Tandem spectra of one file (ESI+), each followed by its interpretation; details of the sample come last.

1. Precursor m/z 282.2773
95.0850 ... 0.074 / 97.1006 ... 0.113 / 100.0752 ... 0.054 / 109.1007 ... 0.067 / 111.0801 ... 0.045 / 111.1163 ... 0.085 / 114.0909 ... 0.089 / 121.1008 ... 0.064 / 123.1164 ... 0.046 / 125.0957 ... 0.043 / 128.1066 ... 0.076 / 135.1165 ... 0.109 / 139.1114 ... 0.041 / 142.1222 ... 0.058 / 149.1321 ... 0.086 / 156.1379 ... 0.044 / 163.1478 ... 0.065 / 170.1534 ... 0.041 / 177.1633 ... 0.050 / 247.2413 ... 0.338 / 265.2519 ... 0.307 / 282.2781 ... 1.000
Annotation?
Mass differences fit NH3 to 265.2519, H2O + NH3 to 247.2413. Fragment formulas: 265.2519 C18H33O+, 247.2413 C18H31+, 135.1165 C10H15+, 97.1006 C7H13+. A weak lead: FA 18:1 amide, C18H35NO, [M+H]+. Estimated probability 0.61. Elutes at 855 s.

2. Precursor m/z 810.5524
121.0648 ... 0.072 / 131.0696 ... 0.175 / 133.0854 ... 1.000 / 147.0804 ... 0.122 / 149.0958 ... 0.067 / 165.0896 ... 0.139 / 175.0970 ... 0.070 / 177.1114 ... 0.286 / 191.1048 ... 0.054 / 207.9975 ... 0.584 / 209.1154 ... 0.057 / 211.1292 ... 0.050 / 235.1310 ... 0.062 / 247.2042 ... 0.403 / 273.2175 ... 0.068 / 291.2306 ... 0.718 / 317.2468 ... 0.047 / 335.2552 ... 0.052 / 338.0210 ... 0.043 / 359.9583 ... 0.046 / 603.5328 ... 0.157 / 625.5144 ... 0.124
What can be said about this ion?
[M+NH4]+ of C41H76O14; a weak lead is CCCCCCCCCc1ccc(OCCOCCOCCOCCOCCOCCOCCOCCOCCOCCOCCOCCOCCO)cc1 or something close to it. Estimated probability 0.52. Elutes at 867 s.
Ranked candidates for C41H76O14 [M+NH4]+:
0.38 CCCCCCCCCc1ccc(OCCOCCOCCOCCOCCOCCOCCOCCOCCOCCOCCOCCOCCO)cc1
0.06 CCC(C)CCC(CC)c1ccc(OCCOCCOCCOCCOCCOCCOCCOCCOCCOCCOCCOCCOCCO)cc1
0.05 CCCCCCC(C)(C)c1ccc(OCCOCCOCCOCCOCCOCCOCCOCCOCCOCCOCCOCCOCCO)cc1
0.04 CCCCCC(C)(CC)c1ccc(OCCOCCOCCOCCOCCOCCOCCOCCOCCOCCOCCOCCOCCO)cc1
0.47 not listed

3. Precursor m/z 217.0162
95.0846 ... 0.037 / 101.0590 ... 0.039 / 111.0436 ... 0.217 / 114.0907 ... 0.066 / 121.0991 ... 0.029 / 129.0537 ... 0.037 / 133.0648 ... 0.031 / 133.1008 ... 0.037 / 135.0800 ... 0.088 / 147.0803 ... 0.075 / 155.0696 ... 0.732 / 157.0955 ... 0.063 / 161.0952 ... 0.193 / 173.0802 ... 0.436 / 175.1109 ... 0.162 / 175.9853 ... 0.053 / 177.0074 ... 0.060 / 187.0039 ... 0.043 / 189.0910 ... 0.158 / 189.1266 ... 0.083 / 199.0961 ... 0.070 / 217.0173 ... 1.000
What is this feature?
By mass alone: 111.0436 C6H7O2+. No confident formula. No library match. Elutes at 852 s.

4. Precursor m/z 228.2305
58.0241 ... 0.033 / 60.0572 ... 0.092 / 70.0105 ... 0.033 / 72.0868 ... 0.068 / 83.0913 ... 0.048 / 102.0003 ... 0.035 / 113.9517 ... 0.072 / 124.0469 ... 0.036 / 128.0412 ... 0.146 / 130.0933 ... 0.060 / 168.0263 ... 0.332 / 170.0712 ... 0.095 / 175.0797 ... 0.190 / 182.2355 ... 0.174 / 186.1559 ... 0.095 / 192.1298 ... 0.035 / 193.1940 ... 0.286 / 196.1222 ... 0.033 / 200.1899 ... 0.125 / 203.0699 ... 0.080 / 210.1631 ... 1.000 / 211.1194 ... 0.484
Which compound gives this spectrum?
Mass differences fit H2O + NH3 to 193.1940. Ion formula probably C14H30NO+. Much of the strong signal is not assigned to this ion. Elutes at 866 s.

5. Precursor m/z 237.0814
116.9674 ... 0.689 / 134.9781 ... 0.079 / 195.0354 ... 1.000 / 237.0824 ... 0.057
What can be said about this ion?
Reads as calcium adduct ion (CaC8H21O3S+). Estimated probability 0.93. Elutes at 846 s.

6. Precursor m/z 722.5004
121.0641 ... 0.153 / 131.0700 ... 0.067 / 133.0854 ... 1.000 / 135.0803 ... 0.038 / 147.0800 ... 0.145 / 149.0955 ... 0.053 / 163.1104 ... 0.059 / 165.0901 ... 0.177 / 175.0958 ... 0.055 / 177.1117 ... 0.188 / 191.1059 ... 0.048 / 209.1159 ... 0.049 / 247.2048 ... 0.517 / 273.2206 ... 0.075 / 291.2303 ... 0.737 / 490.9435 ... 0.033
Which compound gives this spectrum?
[M+NH4]+ of C37H68O12; a weak lead is CCCCCCCCCc1ccc(OCCOCCOCCOCCOCCOCCOCCOCCOCCOCCOCCO)cc1 or something close to it. Estimated probability 0.53. Elutes at 880 s.
Ranked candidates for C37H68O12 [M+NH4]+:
0.39 CCCCCCCCCc1ccc(OCCOCCOCCOCCOCCOCCOCCOCCOCCOCCOCCO)cc1
0.05 CCCCCCC(C)(C)c1ccc(OCCOCCOCCOCCOCCOCCOCCOCCOCCOCCOCCO)cc1
0.05 CCC(C)CCC(CC)c1ccc(OCCOCCOCCOCCOCCOCCOCCOCCOCCOCCOCCO)cc1
0.04 CCCCCC(C)(CC)c1ccc(OCCOCCOCCOCCOCCOCCOCCOCCOCCOCCOCCO)cc1
0.47 not listed

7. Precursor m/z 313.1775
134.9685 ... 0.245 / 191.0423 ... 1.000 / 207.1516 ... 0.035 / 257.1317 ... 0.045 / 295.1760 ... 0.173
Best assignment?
Ion formula C20H25O3+; adduct and structure open. A better scan would help confirm this. Much of the strong signal is not assigned to this ion. Elutes at 834 s.

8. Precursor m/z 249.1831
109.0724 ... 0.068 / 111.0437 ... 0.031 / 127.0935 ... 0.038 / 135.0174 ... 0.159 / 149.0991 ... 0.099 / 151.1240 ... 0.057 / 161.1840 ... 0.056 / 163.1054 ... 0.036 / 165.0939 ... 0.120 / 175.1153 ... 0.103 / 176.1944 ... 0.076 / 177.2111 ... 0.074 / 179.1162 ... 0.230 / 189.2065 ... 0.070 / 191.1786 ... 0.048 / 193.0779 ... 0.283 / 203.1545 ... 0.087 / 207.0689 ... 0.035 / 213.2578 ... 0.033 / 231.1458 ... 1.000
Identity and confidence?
Ion formula C16H25O2+; adduct and structure open. A better scan would help confirm this. Much of the strong signal is not assigned to this ion. Elutes at 843 s.

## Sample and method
Organism or sample type: Homo sapiens
Instrument: LTQ Orbitrap Velos
Material: Calu-3 2B4 cells
Time: 0 hours
Method: lipidomics, positive mode
Treatment: MERS-CoV expressing RFP infection
Data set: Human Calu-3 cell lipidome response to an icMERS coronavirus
